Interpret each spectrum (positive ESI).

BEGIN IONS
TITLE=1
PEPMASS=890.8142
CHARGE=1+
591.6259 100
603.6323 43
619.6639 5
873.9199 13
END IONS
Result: Composition C56H108NO6+; not identified further. A better scan would help confirm this. Observed at 28.4 min.

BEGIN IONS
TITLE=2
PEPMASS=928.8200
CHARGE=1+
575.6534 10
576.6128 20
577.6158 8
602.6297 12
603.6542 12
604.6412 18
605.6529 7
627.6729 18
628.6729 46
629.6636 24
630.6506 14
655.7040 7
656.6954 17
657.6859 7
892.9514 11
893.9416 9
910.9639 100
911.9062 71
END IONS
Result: Composition C59H108NO6+; not identified further. The selected precursor is its M+2 isotope peak. Observed at 27.9 min.

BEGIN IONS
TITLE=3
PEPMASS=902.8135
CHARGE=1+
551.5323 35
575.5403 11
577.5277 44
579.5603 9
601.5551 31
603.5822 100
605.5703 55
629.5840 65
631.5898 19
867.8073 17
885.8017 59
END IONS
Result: Fragment formulas: 629.5840 C42H77O3+, 601.5551 C40H73O3+. C57H108NO6+; most likely C57H104O6 as [M+NH4]+. No structure assigned. Observed at 28.5 min.

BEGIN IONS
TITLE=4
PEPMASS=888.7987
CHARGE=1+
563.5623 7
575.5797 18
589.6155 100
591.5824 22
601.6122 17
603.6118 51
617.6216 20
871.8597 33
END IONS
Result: Best ion formula, uncertain: C56H106NO6+. Observed at 28.0 min.

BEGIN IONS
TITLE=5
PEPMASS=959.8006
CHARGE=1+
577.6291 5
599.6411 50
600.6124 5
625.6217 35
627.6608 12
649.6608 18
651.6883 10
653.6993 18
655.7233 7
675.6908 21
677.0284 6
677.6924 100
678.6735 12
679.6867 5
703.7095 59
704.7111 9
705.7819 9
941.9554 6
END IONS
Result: Best ion formula, uncertain: C61H108NaO6+. Observed at 28.5 min.

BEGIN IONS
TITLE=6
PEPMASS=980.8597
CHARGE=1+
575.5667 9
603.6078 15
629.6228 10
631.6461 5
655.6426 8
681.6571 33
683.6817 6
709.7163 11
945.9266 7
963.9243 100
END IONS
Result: Best ion formula, uncertain: C63H114NO6+. A better scan would help confirm this. Some main peaks are unassigned, so the spectrum may be mixed. Observed at 28.4 min.

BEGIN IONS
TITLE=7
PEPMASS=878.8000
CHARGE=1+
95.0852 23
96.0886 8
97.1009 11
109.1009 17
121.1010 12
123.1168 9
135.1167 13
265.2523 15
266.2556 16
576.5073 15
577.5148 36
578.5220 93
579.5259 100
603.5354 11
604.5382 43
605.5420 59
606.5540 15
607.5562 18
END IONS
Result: Small ions: 135.1167 C10H15+, 109.1009 C8H13+, 95.0852 C7H11+. Observed at 28.4 min.

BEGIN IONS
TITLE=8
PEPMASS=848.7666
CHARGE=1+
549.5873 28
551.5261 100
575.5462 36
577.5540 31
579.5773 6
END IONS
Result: Composition C53H102NO6+; not identified further. Class: Glycerolipids. A better scan would help confirm this. Observed at 28.1 min.

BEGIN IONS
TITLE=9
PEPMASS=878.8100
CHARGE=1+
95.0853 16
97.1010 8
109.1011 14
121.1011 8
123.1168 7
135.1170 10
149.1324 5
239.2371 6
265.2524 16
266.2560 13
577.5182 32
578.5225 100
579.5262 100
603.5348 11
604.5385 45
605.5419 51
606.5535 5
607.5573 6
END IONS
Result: Best ion formula, uncertain: C55H106NO6+. The selected precursor is its M+2 isotope peak. Observed at 28.2 min.

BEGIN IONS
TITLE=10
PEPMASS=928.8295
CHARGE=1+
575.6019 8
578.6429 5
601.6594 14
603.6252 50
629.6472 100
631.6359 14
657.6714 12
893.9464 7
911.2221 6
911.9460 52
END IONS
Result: Best ion formula, uncertain: C59H110NO6+. Observed at 28.3 min.

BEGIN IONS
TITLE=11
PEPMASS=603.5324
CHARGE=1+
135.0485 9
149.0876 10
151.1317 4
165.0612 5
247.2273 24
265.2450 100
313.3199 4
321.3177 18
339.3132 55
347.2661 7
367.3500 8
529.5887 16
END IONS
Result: Best ion formula, uncertain: C39H71O4+. Some main peaks are unassigned, so the spectrum may be mixed. Observed at 28.3 min.

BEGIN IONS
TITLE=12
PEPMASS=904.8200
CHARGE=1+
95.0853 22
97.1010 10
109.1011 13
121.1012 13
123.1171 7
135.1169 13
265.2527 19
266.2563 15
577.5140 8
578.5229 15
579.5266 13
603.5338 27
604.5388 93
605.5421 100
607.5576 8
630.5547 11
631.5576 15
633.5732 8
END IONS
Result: Composition C57H108NO6+; not identified further. The selected precursor is its M+2 isotope peak. Observed at 28.3 min.

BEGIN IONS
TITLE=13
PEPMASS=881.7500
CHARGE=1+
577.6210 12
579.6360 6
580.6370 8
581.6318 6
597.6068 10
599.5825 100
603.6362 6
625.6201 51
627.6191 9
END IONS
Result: Composition C55H102NaO6+; not identified further. A better scan would help confirm this. Observed at 28.3 min.

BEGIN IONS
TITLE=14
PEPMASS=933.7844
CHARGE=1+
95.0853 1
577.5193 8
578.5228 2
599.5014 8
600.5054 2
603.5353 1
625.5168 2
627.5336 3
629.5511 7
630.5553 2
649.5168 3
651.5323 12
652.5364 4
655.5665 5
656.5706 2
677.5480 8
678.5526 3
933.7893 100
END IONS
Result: Peaks explained: 677.5480 C43H74NaO4+, 629.5511 C41H73O4+, 577.5193 C37H69O4+. C59H106NaO6+; most likely C59H106O6 as [M+Na]+. No structure assigned. Class: Glycerolipids. Observed at 28.5 min.

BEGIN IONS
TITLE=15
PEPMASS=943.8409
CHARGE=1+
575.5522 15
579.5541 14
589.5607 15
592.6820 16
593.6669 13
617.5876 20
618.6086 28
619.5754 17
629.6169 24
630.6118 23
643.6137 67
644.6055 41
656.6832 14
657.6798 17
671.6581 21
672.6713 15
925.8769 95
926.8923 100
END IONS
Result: Composition C59H111N2O6+; not identified further. Another ion of the same compound would help confirm this. Observed at 28.4 min.

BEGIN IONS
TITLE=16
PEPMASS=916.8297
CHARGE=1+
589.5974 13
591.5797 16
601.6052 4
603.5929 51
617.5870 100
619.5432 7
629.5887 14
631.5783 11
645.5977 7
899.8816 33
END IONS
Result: Fragment formulas: 629.5887 C42H77O3+, 617.5870 C41H77O3+. Best ion formula, uncertain: C58H110NO6+. Observed at 28.4 min.

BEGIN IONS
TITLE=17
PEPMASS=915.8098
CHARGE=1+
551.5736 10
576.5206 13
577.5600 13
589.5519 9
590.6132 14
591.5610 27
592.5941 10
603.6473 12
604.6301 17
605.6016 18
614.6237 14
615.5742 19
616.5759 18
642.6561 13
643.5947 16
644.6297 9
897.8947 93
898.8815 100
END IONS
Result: Best ion formula, uncertain: C57H107N2O6+. Another ion of the same compound would help confirm this. Observed at 27.8 min.

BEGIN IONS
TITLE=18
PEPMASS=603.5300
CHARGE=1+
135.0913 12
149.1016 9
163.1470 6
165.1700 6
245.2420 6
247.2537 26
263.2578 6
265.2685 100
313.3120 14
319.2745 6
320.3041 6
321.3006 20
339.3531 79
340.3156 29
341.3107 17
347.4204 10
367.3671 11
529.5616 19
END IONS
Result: Composition C39H71O4+; not identified further. A better scan would help confirm this. Some main peaks are unassigned, so the spectrum may be mixed. Observed at 28.0 min.

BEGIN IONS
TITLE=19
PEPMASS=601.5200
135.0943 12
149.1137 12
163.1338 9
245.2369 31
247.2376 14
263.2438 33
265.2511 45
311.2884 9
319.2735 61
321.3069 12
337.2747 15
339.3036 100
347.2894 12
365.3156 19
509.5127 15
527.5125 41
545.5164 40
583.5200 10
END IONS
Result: Best ion formula, uncertain: C39H69O4+. A better scan would help confirm this. Some main peaks are unassigned, so the spectrum may be mixed. Observed at 27.8 min.

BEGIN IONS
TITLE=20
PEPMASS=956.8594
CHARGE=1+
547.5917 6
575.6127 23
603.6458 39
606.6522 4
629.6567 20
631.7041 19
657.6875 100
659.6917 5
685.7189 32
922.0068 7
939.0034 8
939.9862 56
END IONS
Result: Peaks explained: 603.6458 C42H83O+, 575.6127 C40H79O+. Best ion formula, uncertain: C61H114NO6+. Observed at 28.7 min.

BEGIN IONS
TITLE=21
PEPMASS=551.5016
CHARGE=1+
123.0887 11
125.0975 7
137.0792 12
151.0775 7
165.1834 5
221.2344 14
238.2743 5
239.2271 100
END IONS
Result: Best ion formula, uncertain: C35H67O4+. A better scan would help confirm this. Observed at 28.3 min.

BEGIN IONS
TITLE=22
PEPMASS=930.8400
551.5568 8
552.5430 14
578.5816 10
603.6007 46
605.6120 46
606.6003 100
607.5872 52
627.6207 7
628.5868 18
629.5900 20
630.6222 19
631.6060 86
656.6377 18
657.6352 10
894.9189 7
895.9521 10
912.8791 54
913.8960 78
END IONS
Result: Best ion formula, uncertain: C59H110NO6+. The selected precursor is its M+2 isotope peak. Observed at 28.6 min.

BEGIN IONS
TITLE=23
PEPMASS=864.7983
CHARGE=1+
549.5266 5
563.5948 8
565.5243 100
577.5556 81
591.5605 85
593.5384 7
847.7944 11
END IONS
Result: Best ion formula, uncertain: C54H106NO6+. A better scan would help confirm this. Observed at 28.4 min.

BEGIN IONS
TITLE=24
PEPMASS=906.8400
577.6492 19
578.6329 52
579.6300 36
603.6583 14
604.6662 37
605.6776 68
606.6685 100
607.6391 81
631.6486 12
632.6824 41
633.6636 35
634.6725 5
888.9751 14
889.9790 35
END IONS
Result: Best ion formula, uncertain: C57H110NO6+. The selected precursor is its M+2 isotope peak. Observed at 28.7 min.

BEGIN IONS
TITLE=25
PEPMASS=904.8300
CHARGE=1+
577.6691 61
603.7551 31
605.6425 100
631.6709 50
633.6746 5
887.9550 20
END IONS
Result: Best ion formula, uncertain: C57H110NO6+. Observed at 28.7 min.

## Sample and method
Species: Homo sapiens
MS platform: LTQ Orbitrap Velos
Run details: material: hepatocarcinoma cell line cells; treatment: mock infection (no virus); time: 72 h; extract: chloroform/methanol lipid phase (MPLEx); method: lipidomics LC-MS/MS positive mode, LTQ Orbitrap Velos
Title: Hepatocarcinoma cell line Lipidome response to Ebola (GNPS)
Tags: omics, lipidomics, Ebola
